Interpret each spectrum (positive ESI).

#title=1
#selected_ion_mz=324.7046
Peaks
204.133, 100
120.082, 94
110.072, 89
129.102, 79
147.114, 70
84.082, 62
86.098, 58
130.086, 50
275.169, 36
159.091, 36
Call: No annotation. RT 230 s.

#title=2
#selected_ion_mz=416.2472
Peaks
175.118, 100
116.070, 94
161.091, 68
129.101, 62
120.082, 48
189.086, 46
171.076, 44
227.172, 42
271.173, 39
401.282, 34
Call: Small ions: 171.076 C7H11N2O3+, 161.091 C6H13N2O3+, 116.070 C5H10NO2+. RT 237 s.

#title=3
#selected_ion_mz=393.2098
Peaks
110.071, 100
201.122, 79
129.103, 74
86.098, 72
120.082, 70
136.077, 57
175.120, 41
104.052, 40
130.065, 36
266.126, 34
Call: Best ion formula, uncertain: C19H29N4O5+. RT 227 s.

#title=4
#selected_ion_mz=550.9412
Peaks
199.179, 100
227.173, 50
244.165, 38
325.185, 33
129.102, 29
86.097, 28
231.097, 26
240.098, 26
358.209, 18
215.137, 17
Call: Small ions: 129.102 C6H13N2O+. RT 229 s.

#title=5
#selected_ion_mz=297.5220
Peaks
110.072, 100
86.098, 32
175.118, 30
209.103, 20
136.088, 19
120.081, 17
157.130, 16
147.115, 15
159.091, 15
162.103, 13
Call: No annotation. RT 237 s.

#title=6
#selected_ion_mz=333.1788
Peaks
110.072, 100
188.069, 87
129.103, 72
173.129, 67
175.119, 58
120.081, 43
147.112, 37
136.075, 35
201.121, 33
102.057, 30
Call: Best ion formula, uncertain: C18H25N2O4+. RT 199 s.

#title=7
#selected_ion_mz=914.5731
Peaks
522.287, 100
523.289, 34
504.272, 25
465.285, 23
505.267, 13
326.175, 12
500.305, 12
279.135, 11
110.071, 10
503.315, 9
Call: Small ions: 110.071 C5H8N3+. RT 336 s.

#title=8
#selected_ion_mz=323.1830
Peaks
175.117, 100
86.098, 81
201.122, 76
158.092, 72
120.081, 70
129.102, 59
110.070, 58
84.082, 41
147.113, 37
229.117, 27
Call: Small ions: 158.092 C6H12N3O2+, 147.113 C6H15N2O2+, 129.102 C6H13N2O+, 120.081 C8H10N+, 110.070 C5H8N3+. Commonly read as 120.081 (phenylalanine immonium), 110.070 (histidine immonium), though other structures fit. RT 202 s.

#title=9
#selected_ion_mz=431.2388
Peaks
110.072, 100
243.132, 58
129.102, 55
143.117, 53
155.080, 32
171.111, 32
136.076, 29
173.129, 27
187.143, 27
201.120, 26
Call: Small ions: 136.076 C8H10NO+, 129.102 C6H13N2O+. Commonly read as 136.076 (tyrosine immonium), though other structures fit. RT 225 s.

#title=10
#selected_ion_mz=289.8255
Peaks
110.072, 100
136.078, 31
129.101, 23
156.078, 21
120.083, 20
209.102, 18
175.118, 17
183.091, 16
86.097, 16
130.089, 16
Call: Small ions: 86.097 C5H12N+. Commonly read as 86.097 (leucine or isoleucine immonium), though other structures fit. RT 208 s.

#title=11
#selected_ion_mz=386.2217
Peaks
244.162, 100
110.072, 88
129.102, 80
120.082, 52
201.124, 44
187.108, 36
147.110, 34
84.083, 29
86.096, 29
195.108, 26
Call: Small ions: 86.096 C5H12N+. Commonly read as 86.096 (leucine or isoleucine immonium), though other structures fit. RT 225 s.

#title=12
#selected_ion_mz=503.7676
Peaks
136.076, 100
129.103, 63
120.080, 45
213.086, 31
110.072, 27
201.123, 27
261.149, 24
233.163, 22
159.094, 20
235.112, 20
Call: Small ions: 136.076 C8H10NO+, 129.103 C6H13N2O+, 120.080 C8H10N+. Commonly read as 136.076 (tyrosine immonium), 120.080 (phenylalanine immonium), though other structures fit. RT 231 s.

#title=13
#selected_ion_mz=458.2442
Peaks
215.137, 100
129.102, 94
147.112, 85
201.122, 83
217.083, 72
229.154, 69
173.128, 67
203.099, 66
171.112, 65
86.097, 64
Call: Small ions: 173.128 C8H17N2O2+, 147.112 C6H15N2O2+, 129.102 C6H13N2O+, 86.097 C5H12N+. Commonly read as 86.097 (leucine or isoleucine immonium), though other structures fit. RT 203 s.

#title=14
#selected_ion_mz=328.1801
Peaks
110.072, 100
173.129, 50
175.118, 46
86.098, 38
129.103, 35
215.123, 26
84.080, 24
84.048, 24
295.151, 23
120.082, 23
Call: Small ions: 129.103 C6H13N2O+. RT 233 s.

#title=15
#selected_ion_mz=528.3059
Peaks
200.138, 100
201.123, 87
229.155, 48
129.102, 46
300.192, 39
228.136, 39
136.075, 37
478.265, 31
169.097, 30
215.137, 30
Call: Small ions: 169.097 C8H13N2O2+, 129.102 C6H13N2O+. RT 234 s.

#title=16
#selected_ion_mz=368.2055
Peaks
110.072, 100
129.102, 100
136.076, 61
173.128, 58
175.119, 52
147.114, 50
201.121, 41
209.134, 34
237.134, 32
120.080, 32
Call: Small ions: 136.076 C8H10NO+, 129.102 C6H13N2O+, 120.080 C8H10N+. Commonly read as 136.076 (tyrosine immonium), 120.080 (phenylalanine immonium), though other structures fit. Tentative formulas, best first: C20H26N5O2+ (score 0.26, explains 71%). RT 204 s.

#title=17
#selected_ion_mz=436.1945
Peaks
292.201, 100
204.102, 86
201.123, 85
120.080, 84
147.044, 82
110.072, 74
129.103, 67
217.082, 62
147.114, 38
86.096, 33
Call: Small ions: 120.080 C8H10N+, 86.096 C5H12N+. Commonly read as 120.080 (phenylalanine immonium), 86.096 (leucine or isoleucine immonium), though other structures fit. RT 235 s.

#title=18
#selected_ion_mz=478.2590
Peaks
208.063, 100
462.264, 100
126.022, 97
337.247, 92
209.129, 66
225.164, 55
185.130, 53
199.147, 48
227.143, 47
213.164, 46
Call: [M+H-2H2O]+ of C26H43NO7S; a weak lead is CC(CCC(=O)NCCS(=O)(=O)O)C1CCC2C3C(O)CC4CC(=O)CCC4(C)C3CC(O)C12C or something close to it. RT 267 s.

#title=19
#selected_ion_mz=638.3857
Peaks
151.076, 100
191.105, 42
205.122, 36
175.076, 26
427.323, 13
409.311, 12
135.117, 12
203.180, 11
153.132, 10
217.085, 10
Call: Best ion formula, uncertain: C34H56NO10+. RT 363 s.
Peak assignments: 427.323 C31H41N+•; 409.311 C28H41O2+; 217.085 C13H13O3+; 205.122 C13H17O2+; 203.180 C15H23+; 191.105 C12H15O2+; 175.076 C11H11O2+; 151.076 C9H11O2+; 135.117 C10H15+

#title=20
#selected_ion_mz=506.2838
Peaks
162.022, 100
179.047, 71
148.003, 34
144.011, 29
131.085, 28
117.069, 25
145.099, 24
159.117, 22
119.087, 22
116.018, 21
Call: Small ions: 159.117 C12H15+, 131.085 C10H11+, 117.069 C9H9+. RT 365 s.

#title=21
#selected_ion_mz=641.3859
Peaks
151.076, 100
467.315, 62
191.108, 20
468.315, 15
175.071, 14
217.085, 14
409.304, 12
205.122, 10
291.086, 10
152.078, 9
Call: Best ion formula, uncertain: C35H53N4O7+. RT 361 s.
Peak assignments: 468.315 C32H40N2O+•; 467.315 C30H43O4+; 409.304 C23H41N2O4+; 217.085 C13H13O3+; 205.122 C13H17O2+; 175.071 C6H11N2O4+; 151.076 C9H11O2+

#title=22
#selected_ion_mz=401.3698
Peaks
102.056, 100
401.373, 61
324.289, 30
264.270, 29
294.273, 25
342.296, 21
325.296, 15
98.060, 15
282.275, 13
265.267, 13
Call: Small ions: 98.060 C5H8NO+. RT 371 s.

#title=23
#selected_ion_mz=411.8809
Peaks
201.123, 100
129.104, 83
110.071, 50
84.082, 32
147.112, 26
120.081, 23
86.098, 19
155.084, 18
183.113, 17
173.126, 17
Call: Small ions: 147.112 C6H15N2O2+, 120.081 C8H10N+. Commonly read as 120.081 (phenylalanine immonium), though other structures fit. RT 232 s.

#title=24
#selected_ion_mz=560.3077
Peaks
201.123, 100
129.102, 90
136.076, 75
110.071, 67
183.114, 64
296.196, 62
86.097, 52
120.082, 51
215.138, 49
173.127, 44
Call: Small ions: 136.076 C8H10NO+. Commonly read as 136.076 (tyrosine immonium), though other structures fit. RT 222 s.

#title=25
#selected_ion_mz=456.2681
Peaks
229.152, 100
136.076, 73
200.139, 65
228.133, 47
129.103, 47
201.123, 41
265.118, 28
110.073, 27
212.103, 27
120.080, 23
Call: Small ions: 136.076 C8H10NO+, 129.103 C6H13N2O+, 120.080 C8H10N+. Commonly read as 136.076 (tyrosine immonium), 120.080 (phenylalanine immonium), though other structures fit. RT 218 s.

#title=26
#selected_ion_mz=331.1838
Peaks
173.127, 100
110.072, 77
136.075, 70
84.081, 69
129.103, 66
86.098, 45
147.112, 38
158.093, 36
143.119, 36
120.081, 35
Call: Small ions: 147.112 C6H15N2O2+, 129.103 C6H13N2O+, 120.081 C8H10N+, 84.081 C5H10N+. Commonly read as 120.081 (phenylalanine immonium), 84.081 (lysine or pipecolate immonium), though other structures fit. RT 209 s.

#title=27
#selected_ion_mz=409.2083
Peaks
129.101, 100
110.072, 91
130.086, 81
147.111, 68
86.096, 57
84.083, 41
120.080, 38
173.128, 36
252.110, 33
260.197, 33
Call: Small ions: 130.086 C6H12NO2+, 120.080 C8H10N+, 86.096 C5H12N+. Commonly read as 120.080 (phenylalanine immonium), though other structures fit. RT 230 s.

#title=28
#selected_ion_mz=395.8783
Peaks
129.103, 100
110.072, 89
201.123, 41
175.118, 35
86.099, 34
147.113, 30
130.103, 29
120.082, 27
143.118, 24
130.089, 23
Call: Small ions: 147.113 C6H15N2O2+, 143.118 C7H15N2O+. RT 236 s.

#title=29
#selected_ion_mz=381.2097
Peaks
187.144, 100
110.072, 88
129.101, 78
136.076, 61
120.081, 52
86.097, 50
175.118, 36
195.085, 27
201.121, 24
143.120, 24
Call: Best ion formula, uncertain: C18H29N4O5+. A better scan would help confirm this. RT 222 s.
Peak assignments: 187.144 C9H19N2O2+; 175.118 C6H15N4O2+; 136.076 C8H10NO+; 129.101 C6H13N2O+; 120.081 C8H10N+; 86.097 C5H12N+
Chance of each structure for C18H28N4O5 [M+H]+: tyrosylalanyllysine, CC(NC(=O)C(N)Cc1ccc(O)cc1)C(=O)NC(CCCCN)C(=O)O, p=5%; Ala-Tyr-Lys, CC(N)C(=O)NC(Cc1ccc(O)cc1)C(=O)NC(CCCCN)C(=O)O, p=4%; serylphenylalanyllysine, NCCCCC(NC(=O)C(Cc1ccccc1)NC(=O)C(N)CO)C(=O)O, p=4%; other, p=87%

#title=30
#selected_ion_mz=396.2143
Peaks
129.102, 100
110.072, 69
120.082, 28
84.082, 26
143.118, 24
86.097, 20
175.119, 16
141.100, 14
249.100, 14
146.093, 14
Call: Small ions: 143.118 C7H15N2O+. RT 238 s.

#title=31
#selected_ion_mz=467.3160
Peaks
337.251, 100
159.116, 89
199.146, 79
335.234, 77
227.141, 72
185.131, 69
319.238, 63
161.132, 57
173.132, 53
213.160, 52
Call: Small ions: 173.132 C13H17+, 161.132 C12H17+. RT 279 s.

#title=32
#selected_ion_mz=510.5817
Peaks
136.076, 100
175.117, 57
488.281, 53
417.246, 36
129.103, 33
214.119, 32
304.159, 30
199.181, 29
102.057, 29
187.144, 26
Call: Small ions: 136.076 C8H10NO+, 129.103 C6H13N2O+. Commonly read as 136.076 (tyrosine immonium), though other structures fit. RT 226 s.

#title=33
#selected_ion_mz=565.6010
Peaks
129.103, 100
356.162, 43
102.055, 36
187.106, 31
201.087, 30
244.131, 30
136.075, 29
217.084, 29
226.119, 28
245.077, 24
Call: Small ions: 129.103 C6H13N2O+, 102.055 C4H8NO2+. RT 237 s.

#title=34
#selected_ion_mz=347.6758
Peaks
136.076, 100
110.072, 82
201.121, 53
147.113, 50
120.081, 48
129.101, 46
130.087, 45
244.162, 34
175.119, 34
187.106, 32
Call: Small ions: 120.081 C8H10N+. Commonly read as 120.081 (phenylalanine immonium), though other structures fit. RT 197 s.

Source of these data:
Source: Mus musculus
Instrument: maXis 4G
Study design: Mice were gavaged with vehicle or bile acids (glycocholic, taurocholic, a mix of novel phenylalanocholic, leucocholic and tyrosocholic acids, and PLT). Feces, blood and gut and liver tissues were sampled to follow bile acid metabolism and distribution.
Extract: methanol-water (7:3)
Material: ileum
Treatment: vehicle
Data set: Bile acids gavage experiment
Accession: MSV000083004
